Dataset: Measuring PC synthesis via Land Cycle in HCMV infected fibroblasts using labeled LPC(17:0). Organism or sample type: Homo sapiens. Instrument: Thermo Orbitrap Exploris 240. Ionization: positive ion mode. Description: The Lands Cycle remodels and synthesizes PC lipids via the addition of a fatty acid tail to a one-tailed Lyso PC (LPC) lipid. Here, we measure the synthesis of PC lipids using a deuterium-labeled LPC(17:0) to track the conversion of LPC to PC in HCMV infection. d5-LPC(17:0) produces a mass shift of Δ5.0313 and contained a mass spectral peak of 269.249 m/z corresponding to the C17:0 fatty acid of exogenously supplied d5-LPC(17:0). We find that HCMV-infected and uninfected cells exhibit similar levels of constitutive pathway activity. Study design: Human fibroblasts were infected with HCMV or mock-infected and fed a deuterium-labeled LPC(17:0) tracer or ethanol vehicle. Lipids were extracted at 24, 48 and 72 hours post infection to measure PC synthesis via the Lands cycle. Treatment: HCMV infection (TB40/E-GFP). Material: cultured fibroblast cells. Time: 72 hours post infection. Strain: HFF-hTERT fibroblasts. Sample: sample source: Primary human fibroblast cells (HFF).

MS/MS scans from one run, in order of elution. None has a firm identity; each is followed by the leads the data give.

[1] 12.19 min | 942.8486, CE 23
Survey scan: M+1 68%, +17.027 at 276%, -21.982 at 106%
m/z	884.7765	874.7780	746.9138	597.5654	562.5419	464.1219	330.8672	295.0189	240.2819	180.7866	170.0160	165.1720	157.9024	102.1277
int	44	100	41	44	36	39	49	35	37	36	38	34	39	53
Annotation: Tentative composition C60H112NO6+.

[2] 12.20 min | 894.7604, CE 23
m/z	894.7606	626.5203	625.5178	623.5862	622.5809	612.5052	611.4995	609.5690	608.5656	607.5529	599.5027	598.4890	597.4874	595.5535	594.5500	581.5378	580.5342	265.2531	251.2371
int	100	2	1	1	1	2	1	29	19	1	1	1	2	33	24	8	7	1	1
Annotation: Ion formula C56H102NaO6+; adduct and structure open. The selected precursor is its M+1 isotope peak. The spectrum may be mixed.

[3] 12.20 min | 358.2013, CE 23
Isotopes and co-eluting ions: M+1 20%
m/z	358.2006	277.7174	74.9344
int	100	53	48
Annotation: Ion formula C21H28NO4+; adduct and structure open. A better scan would help confirm this.

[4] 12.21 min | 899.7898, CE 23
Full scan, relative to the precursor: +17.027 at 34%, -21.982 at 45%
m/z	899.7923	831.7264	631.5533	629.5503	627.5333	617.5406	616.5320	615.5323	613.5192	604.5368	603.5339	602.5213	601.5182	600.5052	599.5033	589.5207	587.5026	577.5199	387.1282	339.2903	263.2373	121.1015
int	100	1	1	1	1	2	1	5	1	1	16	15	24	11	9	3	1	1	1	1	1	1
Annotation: Tentative composition C57H104NO6+.

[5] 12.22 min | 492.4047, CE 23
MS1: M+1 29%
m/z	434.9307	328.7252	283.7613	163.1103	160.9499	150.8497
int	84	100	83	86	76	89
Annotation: Tentative composition C30H54NO4+. A better scan would help confirm this. Much of the strong signal is not assigned to this ion.

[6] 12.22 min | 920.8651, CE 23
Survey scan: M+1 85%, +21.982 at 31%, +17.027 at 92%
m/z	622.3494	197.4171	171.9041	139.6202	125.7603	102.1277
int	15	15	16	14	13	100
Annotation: Tentative composition C58H114NO6+.

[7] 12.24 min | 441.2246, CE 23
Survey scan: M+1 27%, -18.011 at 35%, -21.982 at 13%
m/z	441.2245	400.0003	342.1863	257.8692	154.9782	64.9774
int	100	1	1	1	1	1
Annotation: Tentative composition C24H34NaO6+. Another ion of the same compound would help confirm this.

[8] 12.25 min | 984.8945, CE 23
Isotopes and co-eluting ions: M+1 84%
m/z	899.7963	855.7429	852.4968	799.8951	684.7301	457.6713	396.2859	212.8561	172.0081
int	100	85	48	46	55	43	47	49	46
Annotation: Tentative composition C63H118NO6+.

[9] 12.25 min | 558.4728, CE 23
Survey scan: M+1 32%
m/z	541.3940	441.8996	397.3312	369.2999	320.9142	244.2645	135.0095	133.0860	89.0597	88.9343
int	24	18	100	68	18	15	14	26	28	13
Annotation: Tentative composition C32H64NO6+.

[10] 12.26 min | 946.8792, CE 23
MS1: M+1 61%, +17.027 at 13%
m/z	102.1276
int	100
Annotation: Ion formula C60H116NO6+; adduct and structure open. A better scan would help confirm this.

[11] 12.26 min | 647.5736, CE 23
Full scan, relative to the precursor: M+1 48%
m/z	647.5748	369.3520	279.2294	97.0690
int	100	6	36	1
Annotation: Tentatively Cholesteryl palmitate, CCCCCCCCCCCCCCCC(=O)OC1CCC2(C)C(=CCC3C2CCC2(C)C(C(C)CCCC(C)C)CCC32)C1 or a related isomer (C43H76O2, [M+Na]+).
Chance of each structure for C43H76O2 [M+Na]+: Cholesteryl palmitate, CCCCCCCCCCCCCCCC(=O)OC1CCC2(C)C(=CCC3C2CCC2(C)C(C(C)CCCC(C)C)CCC32)C1, p=0.37; other, p=0.63

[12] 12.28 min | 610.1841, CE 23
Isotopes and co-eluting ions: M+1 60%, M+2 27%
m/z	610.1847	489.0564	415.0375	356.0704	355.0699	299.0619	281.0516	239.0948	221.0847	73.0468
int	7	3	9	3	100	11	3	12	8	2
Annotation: Likely siloxane background ion.

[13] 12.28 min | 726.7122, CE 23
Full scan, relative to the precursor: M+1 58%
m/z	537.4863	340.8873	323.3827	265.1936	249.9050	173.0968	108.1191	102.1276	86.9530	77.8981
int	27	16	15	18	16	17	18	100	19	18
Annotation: Tentative composition C49H92NO2+. A better scan would help confirm this.

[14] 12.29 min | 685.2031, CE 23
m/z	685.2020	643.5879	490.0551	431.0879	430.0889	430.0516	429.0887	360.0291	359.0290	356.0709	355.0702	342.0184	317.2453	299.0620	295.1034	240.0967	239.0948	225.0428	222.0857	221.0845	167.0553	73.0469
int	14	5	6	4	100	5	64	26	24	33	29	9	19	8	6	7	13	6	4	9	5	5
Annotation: Likely siloxane background ion. The spectrum may be mixed.

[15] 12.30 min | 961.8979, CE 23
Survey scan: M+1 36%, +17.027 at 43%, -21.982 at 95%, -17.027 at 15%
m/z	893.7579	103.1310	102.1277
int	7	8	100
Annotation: Tentative composition C61H118NO6+. The selected precursor is its M+1 isotope peak.

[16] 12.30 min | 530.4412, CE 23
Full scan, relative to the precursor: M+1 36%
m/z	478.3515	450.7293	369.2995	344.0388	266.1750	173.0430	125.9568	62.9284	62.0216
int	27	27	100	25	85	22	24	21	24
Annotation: Tentative composition C30H60NO6+. A better scan would help confirm this.

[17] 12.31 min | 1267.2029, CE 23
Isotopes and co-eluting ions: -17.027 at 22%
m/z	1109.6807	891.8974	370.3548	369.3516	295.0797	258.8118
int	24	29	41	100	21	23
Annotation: Tentative composition C86H156NO4+. Another ion of the same compound would help confirm this.

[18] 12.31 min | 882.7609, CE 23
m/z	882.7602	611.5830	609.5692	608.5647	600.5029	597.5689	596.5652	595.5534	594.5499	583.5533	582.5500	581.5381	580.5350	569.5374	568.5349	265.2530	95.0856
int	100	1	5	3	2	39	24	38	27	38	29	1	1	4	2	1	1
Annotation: Ion formula C55H102NaO6+; adduct and structure open. The selected precursor is its M+1 isotope peak. The spectrum may be mixed.

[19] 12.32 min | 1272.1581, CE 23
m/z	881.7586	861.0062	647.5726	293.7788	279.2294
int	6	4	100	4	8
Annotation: Tentative composition C86H152NaO4+. Much of the strong signal is not assigned to this ion.

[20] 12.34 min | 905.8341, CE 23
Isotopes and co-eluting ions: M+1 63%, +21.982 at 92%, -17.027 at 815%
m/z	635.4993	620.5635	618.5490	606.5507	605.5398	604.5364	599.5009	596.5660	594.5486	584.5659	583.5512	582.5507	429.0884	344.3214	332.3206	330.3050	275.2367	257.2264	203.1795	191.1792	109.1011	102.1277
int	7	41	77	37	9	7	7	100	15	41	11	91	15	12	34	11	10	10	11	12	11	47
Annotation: Tentative composition C57H110NO6+. The selected precursor is its M+1 isotope peak.

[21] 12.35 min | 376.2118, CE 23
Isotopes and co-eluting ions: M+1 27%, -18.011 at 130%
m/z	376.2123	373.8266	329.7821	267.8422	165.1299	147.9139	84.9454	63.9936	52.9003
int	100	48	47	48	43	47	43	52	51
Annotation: Tentative composition C21H30NO5+. A better scan would help confirm this. Much of the strong signal is not assigned to this ion.

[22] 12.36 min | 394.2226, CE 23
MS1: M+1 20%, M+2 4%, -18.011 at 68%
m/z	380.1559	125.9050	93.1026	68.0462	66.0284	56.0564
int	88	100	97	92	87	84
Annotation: Tentative composition C21H32NO6+. Another ion of the same compound would help confirm this.
